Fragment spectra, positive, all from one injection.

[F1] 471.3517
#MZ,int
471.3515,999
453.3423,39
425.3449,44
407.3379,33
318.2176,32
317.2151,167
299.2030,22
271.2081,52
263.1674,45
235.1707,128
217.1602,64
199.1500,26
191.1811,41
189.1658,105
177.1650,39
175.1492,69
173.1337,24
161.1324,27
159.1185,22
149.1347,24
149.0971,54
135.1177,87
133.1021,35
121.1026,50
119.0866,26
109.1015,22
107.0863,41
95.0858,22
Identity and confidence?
Ion formula C30H47O4+; adduct and structure open. A better scan would help confirm this. RT 438 s.
Peak assignments: 95.0858 C7H11+; 107.0863 C8H11+; 109.1015 C8H13+; 119.0866 C9H11+; 121.1026 C9H13+; 135.1177 C10H15+; 149.0971 C10H13O+; 159.1185 C12H15+; 161.1324 C12H17+; 173.1337 C13H17+; 175.1492 C13H19+; 177.1650 C13H21+; 191.1811 C14H23+; 199.1500 C15H19+; 217.1602 C15H21O+; 235.1707 C15H23O2+; 271.2081 C19H27O+; 299.2030 C20H27O2+; 425.3449 C29H45O2+ (loss of CH2O2); 471.3515 C30H47O4+ precursor

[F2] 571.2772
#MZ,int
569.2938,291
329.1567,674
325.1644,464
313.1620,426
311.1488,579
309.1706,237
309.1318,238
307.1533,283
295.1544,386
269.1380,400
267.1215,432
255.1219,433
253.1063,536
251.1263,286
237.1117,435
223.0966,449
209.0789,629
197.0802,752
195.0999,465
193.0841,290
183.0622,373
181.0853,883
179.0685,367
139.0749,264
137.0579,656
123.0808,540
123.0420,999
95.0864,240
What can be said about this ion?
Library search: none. No confident formula. Small ions: 95.0864 C7H11+. RT 596 s.

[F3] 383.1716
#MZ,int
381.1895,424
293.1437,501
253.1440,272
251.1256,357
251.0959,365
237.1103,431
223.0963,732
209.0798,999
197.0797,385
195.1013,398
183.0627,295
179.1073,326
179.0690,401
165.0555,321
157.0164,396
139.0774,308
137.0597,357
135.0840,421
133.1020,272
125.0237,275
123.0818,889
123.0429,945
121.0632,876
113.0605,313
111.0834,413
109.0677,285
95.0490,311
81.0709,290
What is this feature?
Tentative composition C19H27O8+. A better scan would help confirm this. RT 448 s.
Peak assignments: 81.0709 C6H9+; 95.0490 C6H7O+; 113.0605 C6H9O2+; 121.0632 C8H9O+; 123.0429 C7H7O2+; 123.0818 C8H11O+; 125.0237 C6H5O3+; 137.0597 C8H9O2+; 165.0555 C9H9O3+; 179.0690 C10H11O3+; 179.1073 C11H15O2+; 195.1013 C11H15O3+; 197.0797 C10H13O4+; 209.0798 C11H13O4+; 223.0963 C12H15O4+; 237.1103 C13H17O4+; 251.1256 C14H19O4+; 253.1440 C14H21O4+

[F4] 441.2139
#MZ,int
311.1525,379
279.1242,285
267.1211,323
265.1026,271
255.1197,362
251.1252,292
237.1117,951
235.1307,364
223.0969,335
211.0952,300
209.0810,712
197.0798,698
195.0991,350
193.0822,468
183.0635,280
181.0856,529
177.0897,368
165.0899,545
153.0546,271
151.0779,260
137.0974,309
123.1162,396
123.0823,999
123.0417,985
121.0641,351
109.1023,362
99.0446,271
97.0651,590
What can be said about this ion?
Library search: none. No confident formula. Small ions: 137.0974 C9H13O+, 109.1023 C8H13+. RT 454 s.

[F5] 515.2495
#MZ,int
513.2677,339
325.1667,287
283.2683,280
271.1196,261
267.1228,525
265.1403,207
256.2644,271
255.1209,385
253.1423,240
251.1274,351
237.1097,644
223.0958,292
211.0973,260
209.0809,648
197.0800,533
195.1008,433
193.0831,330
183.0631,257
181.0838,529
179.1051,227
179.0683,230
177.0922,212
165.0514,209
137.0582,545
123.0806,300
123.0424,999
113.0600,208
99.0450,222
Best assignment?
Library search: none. No confident formula. RT 571 s.

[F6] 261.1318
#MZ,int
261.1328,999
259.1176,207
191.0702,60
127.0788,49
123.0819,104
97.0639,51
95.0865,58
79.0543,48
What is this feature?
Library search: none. Tentative formulas, best first: C12H21O6+, score 0.54; C16H21OS+, score 0.16. If right, neutral C12H20O6, [M+H]+. Under C12H21O6+: peaks explained: 191.0702 C11H11O3+, 123.0819 C8H11O+, 97.0639 C6H9O+, 95.0865 C7H11+, 79.0543 C6H7+. RT 565 s.

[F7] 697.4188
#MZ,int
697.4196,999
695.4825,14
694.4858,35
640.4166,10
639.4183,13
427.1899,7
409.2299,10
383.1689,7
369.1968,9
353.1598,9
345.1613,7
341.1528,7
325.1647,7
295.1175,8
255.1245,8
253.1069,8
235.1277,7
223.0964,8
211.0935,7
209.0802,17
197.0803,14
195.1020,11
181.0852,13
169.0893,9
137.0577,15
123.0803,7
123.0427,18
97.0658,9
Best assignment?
Ion C35H62NaO12+, likely [M+Na]+ of C35H62O12; structure open. This ion alone may not settle the call. RT 452 s.
Peak assignments: 97.0658 C6H9O+; 123.0803 C8H11O+; 137.0577 C6H10NaO2+; 195.1020 C11H15O3+; 211.0935 C9H16NaO4+; 255.1245 C13H19O5+; 427.1899 C19H32NaO9+; 697.4196 C35H62NaO12+ precursor

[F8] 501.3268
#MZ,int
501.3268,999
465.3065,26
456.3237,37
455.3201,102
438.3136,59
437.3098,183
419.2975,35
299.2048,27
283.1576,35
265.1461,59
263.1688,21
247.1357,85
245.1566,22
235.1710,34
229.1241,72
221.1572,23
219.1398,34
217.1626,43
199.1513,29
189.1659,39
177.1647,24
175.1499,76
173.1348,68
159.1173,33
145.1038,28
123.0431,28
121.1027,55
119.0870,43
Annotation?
Tentative composition C30H45O6+. A better scan would help confirm this. RT 381 s.

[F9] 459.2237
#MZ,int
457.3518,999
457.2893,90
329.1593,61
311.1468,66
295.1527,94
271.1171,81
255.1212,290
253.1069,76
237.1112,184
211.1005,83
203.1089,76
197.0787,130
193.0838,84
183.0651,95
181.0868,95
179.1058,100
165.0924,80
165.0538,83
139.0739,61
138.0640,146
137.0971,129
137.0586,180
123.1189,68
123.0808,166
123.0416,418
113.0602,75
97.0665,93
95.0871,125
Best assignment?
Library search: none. No confident formula. Small ions: 97.0665 C6H9O+, 95.0871 C7H11+. RT 485 s.

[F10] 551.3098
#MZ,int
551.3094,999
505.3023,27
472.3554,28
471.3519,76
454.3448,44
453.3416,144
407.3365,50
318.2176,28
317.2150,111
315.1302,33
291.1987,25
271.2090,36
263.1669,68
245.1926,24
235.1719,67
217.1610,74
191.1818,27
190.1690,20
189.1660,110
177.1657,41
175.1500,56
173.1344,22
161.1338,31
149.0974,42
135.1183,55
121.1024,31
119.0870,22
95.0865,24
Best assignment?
Ion C30H47O7S+, likely [M+H]+ of C30H46O7S; structure open. RT 370 s.
Peak assignments: 95.0865 C7H11+; 119.0870 C9H11+; 121.1024 C9H13+; 135.1183 C10H15+; 149.0974 C10H13O+; 161.1338 C12H17+; 173.1344 C10H21S+; 175.1500 C10H23S+; 189.1660 C11H25S+; 217.1610 C12H25OS+; 235.1719 C12H27O2S+; 245.1926 C14H29OS+; 263.1669 C13H27O3S+; 271.2090 C16H31OS+; 291.1987 C15H31O3S+; 317.2150 C17H33O3S+; 505.3023 C29H45O5S+ (loss of CH2O2); 551.3094 C30H47O7S+ precursor
Chance of each structure for C30H46O7S [M+H]+: CC1(C(=O)O)CCC2(C)CCC3(C)C(=CC(=O)C4C5(C)CCC(OS(=O)(=O)O)C(C)(C)C5CCC43C)C2C1 (in silico) (0.21); something else (0.79)

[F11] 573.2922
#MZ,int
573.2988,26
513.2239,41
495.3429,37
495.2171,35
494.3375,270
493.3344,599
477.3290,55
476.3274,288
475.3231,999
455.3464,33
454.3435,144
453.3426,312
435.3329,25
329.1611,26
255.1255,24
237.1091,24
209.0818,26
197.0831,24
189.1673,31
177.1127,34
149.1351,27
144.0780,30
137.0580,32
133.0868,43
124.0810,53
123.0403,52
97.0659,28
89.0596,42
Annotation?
Tentative composition C30H46NaO7S+. A better scan would help confirm this. Much of the strong signal is not assigned to this ion. RT 371 s.

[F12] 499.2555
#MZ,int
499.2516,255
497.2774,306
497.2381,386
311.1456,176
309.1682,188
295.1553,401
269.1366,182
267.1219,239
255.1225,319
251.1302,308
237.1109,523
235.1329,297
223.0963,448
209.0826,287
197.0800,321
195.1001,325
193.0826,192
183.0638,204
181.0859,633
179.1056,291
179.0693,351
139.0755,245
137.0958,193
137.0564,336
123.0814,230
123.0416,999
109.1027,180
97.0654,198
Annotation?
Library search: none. No confident formula. Small ions: 109.1027 C8H13+. RT 478 s.

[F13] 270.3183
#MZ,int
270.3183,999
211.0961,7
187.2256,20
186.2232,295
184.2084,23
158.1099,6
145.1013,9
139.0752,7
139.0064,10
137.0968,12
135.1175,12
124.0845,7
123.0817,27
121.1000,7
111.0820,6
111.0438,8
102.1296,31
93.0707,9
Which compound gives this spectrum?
Ion formula C18H40N+; adduct and structure open. A better scan would help confirm this. RT 399 s.
Peak assignments: 186.2232 C12H28N+ (loss of C6H12); 270.3183 C18H40N+ precursor

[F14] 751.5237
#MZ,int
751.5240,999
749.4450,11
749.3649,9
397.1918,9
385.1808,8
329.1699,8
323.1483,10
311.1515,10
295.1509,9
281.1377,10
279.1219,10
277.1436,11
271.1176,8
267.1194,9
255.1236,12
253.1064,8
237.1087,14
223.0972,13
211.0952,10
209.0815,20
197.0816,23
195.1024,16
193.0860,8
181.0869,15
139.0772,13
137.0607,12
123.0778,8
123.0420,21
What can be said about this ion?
Tentative composition C37H76NaO13+. This ion alone may not settle the call. RT 456 s.
Peak assignments: 123.0778 C6H12NaO+; 137.0607 C8H9O2+; 181.0869 C10H13O3+; 193.0860 C11H13O3+; 195.1024 C11H15O3+; 197.0816 C10H13O4+; 209.0815 C11H13O4+; 223.0972 C12H15O4+; 255.1236 C13H19O5+; 311.1515 C16H23O6+; 751.5240 C37H76NaO13+ precursor

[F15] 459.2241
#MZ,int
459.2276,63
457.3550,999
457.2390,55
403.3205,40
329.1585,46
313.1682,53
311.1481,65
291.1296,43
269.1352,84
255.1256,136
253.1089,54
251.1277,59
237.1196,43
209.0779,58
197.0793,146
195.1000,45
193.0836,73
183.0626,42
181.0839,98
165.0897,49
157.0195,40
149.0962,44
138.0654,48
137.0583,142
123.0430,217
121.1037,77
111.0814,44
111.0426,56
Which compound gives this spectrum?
Reads as magnesium adduct ion (MgC16H38N3O8Cl+). RT 479 s.

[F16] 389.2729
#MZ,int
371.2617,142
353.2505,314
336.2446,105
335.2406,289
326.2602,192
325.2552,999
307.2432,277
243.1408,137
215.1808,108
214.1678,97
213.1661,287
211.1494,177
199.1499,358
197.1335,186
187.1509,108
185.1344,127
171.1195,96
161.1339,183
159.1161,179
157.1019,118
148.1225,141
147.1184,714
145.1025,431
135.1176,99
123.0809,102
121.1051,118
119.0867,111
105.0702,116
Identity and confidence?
[M+H]+ of C24H36O4; best candidate, uncertain: 3,12-Diketocholanic acid, CC(CCC(=O)O)C1CCC2C3CCC4CC(=O)CCC4(C)C3CC(=O)C12C. RT 372 s.
Peak assignments: 105.0702 C8H9+; 119.0867 C9H11+; 123.0809 C8H11O+; 135.1176 C10H15+; 145.1025 C11H13+; 147.1184 C11H15+; 157.1019 C12H13+; 159.1161 C12H15+; 161.1339 C12H17+; 185.1344 C14H17+; 197.1335 C15H17+; 199.1499 C15H19+; 211.1494 C16H19+; 215.1808 C16H23+; 307.2432 C23H31+ (loss of CH6O4); 325.2552 C23H33O+ (loss of CH2O2 + H2O); 353.2505 C24H33O2+ (loss of 2 H2O); 371.2617 C24H35O3+ (loss of H2O)
Chance of each structure for C24H36O4 [M+H]+: 3,12-Diketocholanic acid, CC(CCC(=O)O)C1CCC2C3CCC4CC(=O)CCC4(C)C3CC(=O)C12C (0.67); 7,12-Dioxo-5beta-cholan-24-oic acid, CC(CCC(=O)O)C1CCC2C3C(=O)CC4CCCCC4(C)C3CC(=O)C12C (0.03); something else (0.30)

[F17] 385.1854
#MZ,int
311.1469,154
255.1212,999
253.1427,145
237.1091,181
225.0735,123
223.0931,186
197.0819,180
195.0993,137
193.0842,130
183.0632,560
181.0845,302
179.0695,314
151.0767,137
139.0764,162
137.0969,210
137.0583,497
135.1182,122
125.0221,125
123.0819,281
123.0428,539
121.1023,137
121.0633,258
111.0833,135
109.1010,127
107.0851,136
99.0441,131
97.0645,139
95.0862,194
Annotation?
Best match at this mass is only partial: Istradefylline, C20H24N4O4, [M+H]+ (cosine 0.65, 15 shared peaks). No confident formula. Neutral losses: C5H8O4 to 253.1427. Small ions: 135.1182 C10H15+, 123.0819 C8H11O+, 121.1023 C9H13+, 95.0862 C7H11+. RT 585 s.

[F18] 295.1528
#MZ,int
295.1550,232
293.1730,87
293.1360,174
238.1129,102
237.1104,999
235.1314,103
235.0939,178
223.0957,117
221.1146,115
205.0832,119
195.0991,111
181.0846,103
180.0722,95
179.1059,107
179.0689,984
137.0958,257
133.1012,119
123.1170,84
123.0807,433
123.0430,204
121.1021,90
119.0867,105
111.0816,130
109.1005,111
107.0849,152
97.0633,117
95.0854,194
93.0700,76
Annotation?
Tentative composition C16H23O5+. The call may need more than this one scan. RT 586 s.
Peak assignments: 93.0700 C7H9+; 95.0854 C7H11+; 97.0633 C6H9O+; 107.0849 C8H11+; 109.1005 C8H13+; 111.0816 C7H11O+; 119.0867 C9H11+; 121.1021 C9H13+; 123.0430 C7H7O2+; 123.0807 C8H11O+; 123.1170 C9H15+; 137.0958 C9H13O+; 179.0689 C10H11O3+; 179.1059 C11H15O2+; 181.0846 C10H13O3+; 223.0957 C12H15O4+ (loss of C4H8O); 235.1314 C14H19O3+ (loss of C2H4O2); 237.1104 C13H17O4+ (loss of C3H6O); 295.1550 C16H23O5+ precursor

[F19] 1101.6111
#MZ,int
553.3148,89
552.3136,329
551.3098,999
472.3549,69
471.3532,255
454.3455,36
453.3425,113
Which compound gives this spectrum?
Tentative composition C60H93O14S2+. This ion alone may not settle the call. Much of the strong signal is not assigned to this ion. RT 372 s.

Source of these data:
Organism or sample type: Homo sapiens
Acquired on: maXis
Study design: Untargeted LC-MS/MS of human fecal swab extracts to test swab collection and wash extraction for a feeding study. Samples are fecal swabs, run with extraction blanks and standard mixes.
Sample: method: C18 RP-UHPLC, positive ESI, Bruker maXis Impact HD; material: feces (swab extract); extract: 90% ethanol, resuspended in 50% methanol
Dataset: feeding study
Tags: human, fecal, swab wash test
